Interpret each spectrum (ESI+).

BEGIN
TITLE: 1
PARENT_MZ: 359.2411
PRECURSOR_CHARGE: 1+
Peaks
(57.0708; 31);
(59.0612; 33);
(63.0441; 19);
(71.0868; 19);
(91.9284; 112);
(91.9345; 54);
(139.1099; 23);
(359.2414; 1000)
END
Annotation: The ion is C17H36NaO6+. This ion alone may not settle the call. Eluted at 376 s.

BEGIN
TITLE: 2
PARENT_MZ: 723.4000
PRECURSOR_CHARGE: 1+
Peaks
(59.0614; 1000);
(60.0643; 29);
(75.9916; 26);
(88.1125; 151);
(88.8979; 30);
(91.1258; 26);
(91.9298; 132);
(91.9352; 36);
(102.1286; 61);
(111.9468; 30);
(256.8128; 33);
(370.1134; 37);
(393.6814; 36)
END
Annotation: Low-mass fragments fit 102.1286 C6H16N+, 88.1125 C5H14N+, 59.0614 C2H7N2+. Eluted at 376 s.

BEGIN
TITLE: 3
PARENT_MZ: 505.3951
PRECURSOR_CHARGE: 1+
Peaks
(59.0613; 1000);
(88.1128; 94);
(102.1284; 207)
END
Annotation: Low-mass fragments fit 102.1284 C6H16N+, 88.1128 C5H14N+, 59.0613 C2H7N2+. Eluted at 379 s.

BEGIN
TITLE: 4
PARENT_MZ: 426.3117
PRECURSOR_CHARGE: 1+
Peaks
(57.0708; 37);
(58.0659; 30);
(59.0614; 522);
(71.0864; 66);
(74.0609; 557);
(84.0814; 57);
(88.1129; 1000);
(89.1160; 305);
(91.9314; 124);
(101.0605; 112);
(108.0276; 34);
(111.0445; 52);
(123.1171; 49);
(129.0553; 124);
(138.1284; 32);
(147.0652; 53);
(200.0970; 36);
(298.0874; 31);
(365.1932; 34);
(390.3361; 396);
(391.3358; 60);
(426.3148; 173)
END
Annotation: Ranked ion formulas (unconfirmed): C26H40N3O2+ 0.18. Mass differences fit HCl to 390.3361. Low-mass fragments fit 88.1129 C5H14N+, 84.0814 C5H10N+, 74.0609 C3H8NO+, 71.0864 C5H11+, 59.0614 C2H7N2+. Eluted at 382 s.

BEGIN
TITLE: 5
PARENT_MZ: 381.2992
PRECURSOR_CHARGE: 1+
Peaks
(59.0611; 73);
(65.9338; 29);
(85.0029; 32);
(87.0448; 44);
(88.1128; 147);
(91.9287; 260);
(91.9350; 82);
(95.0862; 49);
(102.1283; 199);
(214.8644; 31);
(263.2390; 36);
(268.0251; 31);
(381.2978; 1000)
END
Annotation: Best ion formula, uncertain: C21H42NaO4+. A better scan would help confirm this. Eluted at 385 s.

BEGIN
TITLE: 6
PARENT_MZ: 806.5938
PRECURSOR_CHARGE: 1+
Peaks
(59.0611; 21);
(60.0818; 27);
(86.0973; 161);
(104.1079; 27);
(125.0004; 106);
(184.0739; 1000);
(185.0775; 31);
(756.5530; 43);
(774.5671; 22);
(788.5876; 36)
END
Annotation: A weak lead: PC 35:1;O2, C43H84NO10P, [M+H]+. Estimated probability 0.57. Eluted at 385 s.
Assigned peaks: m/z 86.0973 C5H12N+ | m/z 125.0004 C2H6O4P+ | m/z 184.0739 C5H15NO4P+ | m/z 756.5530 C42H79NO8P+ (CH6O2 lost)

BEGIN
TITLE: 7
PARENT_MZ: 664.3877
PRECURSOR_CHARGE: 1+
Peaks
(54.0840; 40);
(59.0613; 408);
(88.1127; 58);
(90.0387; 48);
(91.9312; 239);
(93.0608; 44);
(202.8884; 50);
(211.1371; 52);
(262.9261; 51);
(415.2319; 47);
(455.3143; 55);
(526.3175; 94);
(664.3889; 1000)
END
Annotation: Low-mass fragments fit 88.1127 C5H14N+, 59.0613 C2H7N2+. Eluted at 386 s.

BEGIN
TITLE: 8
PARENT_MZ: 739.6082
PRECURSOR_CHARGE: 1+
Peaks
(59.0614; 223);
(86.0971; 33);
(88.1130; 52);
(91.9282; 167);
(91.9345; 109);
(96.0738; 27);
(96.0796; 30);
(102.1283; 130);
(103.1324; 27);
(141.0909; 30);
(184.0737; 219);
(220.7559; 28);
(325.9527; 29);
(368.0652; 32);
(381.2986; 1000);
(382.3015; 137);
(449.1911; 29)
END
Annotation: Best ion formula, uncertain: C42H84NaO8+. Estimated probability 0.88. Eluted at 386 s.
Assigned peaks: m/z 381.2986 C21H42NaO4+

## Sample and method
Sample origin: Homo sapiens
MS platform: Q-Exactive
Preparation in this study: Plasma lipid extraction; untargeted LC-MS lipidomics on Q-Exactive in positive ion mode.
Method: positive mode LC-MS, Q-Exactive
Clinical group: early-stage lung cancer
Material: plasma
Data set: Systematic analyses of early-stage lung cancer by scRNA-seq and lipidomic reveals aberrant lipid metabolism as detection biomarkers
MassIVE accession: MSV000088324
